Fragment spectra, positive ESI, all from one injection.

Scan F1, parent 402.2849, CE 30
LARGE (above 15% of base peak): 102.1282 [C6H16N+],88.1120 [C5H14N+],59.0602,256.0046,62.9073
Interpretation: Tentative composition C21H40NO6+. (p = 0.58) The spectrum may be mixed. RT = 12.9 min

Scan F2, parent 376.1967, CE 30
LARGE (above 15% of base peak): 88.1122,113.0596 [C6H9O2+],99.0441 [C5H7O2+],87.0364
Interpretation: Tentative composition C17H30NO8+. This spectrum alone may not be enough to confirm it. (p = 0.71) The spectrum may be mixed. RT = 12.9 min

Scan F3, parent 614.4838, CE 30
LARGE (above 15% of base peak): 133.0852 [C6H13O3+],89.0597 [C4H9O2+],177.2616,116.6871,272.7916,75.2785,82.7888,83.8266
Interpretation: Likely formula C31H64O10 ([M+NH4]+, ion C31H68NO10+). (p = 0.72). RT = 12.9 min.
Candidates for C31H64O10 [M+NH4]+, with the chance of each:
CCCCCCCCCCCCCOCCOCCOCCOCCOCCOCCOCCOCCOCCO, p=0.24
something else, p=0.76

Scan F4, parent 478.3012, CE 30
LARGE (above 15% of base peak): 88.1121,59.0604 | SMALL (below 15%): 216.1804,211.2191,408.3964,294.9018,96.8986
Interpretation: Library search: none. No confident formula. By mass alone: 88.1121 C5H14N+, 59.0604 C2H7N2+. The spectrum may be mixed. RT = 12.9 min

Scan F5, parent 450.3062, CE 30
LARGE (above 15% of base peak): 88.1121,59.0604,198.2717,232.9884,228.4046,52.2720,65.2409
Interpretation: Tentative composition C22H44NO8+. This ion alone may not settle the call. Some main peaks are unassigned, so the spectrum may be mixed. The spectrum may be mixed. RT = 12.9 min

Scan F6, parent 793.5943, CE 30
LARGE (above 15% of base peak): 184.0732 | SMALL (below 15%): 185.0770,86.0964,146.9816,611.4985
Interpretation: Probably PC 38:4, C46H84NO8P, as [M+H-H2O]+. The selected precursor is its M+1 isotope peak. (p = 0.81). RT = 12.9 min

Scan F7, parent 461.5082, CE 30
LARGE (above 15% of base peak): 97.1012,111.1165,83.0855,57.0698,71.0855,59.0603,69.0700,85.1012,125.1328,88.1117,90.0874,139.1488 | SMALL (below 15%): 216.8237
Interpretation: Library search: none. No confident formula. By mass alone: 111.1165 C8H15+, 97.1012 C7H13+, 88.1117 C5H14N+, 85.1012 C6H13+, 83.0855 C6H11+, 71.0855 C5H11+, 69.0700 C5H9+, 59.0603 C2H7N2+, 57.0698 C4H9+. The spectrum may be mixed. RT = 12.9 min

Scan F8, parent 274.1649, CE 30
LARGE (above 15% of base peak): 239.1290,257.1389,101.0597 [C5H9O2+],221.1158 [C13H17O3+ (loss of 2 H2O + NH3)],114.1112,52.9810,211.1316 [C12H19O3+ (loss of CH5NO2)],193.1228 [C12H17O2+ (loss of CH7NO3)],113.0597 [C6H9O2+]
Interpretation: Likely formula C13H20O5 ([M+NH4]+, ion C13H24NO5+). (p = 0.95). RT = 12.9 min

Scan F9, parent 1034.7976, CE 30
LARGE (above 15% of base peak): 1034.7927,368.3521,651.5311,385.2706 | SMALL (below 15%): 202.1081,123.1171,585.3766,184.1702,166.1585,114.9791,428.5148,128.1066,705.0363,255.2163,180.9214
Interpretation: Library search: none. No confident formula. By mass alone: 166.1585 C11H20N+, 128.1066 C7H14NO+. RT = 12.9 min

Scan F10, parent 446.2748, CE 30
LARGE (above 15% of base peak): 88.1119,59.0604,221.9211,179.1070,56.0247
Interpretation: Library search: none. No confident formula. By mass alone: 88.1119 C5H14N+, 59.0604 C2H7N2+. The spectrum may be mixed. RT = 13.0 min

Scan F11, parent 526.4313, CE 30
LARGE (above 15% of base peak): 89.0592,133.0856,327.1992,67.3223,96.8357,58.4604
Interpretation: Likely formula C27H56O8 ([M+NH4]+, ion C27H60NO8+). Likely class: Organooxygen compounds. (p = 0.98). RT = 13.0 min.
Candidates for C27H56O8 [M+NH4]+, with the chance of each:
CCCCCCCCCCCCCOCCOCCOCCOCCOCCOCCOCCO, p=0.30
CC(C)CCCCCCCCCCOCCOCCOCCOCCOCCOCCOCCO, p=0.07
CCCCCCCCCCCC(C)OCCOCCOCCOCCOCCOCCOCCO (in silico), p=0.04
something else, p=0.59

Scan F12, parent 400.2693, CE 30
LARGE (above 15% of base peak): 88.1119 [C5H14N+],102.1274 [C6H16N+],123.1018,253.8396
Interpretation: Tentative composition C21H38NO6+. This scan alone may not settle the call. (p = 0.83) The spectrum may be mixed. RT = 13.0 min

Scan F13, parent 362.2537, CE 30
LARGE (above 15% of base peak): 99.0438 [C5H7O2+],157.0864 [C8H13O3+],101.0602 [C5H9O2+],69.9611
Interpretation: Tentative composition C18H36NO6+. (p = 0.90) The spectrum may be mixed. RT = 13.0 min

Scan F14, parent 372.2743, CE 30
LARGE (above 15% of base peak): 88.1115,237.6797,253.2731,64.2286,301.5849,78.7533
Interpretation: Tentative composition C20H38NO5+. This scan alone may not settle the call. Some main peaks are unassigned, so the spectrum may be mixed. The spectrum may be mixed. RT = 13.0 min

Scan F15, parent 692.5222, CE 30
LARGE (above 15% of base peak): 551.5032 [C35H67O4+],271.4568
Interpretation: Composition C37H75NO8P+; not identified further. Likely class: Glycerophospholipids. This scan alone may not settle the call. (p = 0.97). RT = 13.1 min

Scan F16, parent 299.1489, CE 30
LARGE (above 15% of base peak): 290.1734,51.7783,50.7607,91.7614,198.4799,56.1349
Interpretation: Tentative composition C15H23O6+. This ion alone may not settle the call. Some main peaks are unassigned, so the spectrum may be mixed. The spectrum may be mixed. RT = 13.1 min

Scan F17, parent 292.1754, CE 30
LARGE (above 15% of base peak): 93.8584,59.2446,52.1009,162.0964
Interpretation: Tentative composition C13H26NO6+. This ion alone may not settle the call. Some main peaks are unassigned, so the spectrum may be mixed. RT = 13.1 min

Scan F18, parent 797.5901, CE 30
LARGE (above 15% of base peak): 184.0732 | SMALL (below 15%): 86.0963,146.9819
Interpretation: Tentative composition C45H83NO8P+. The spectrum may be mixed. RT = 13.2 min

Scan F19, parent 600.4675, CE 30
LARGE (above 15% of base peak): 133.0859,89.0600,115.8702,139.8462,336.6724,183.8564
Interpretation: [M+NH4]+ of C30H62O10; a weak lead is Polidocanol, CCCCCCCCCCCCOCCOCCOCCOCCOCCOCCOCCOCCOCCO or something close to it. Some main peaks are unassigned, so the spectrum may be mixed. RT = 13.2 min

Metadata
Acquired on: Thermo Orbitrap ID-X Tribrid
This injection: method: positive mode lipidomics, C18; run type: pooled QC; chromatography: Reversed phase; Thermo Accucore Vanquish C18+ UHPLC (100 x 2.1mm, 1.5um); material: Worms
Data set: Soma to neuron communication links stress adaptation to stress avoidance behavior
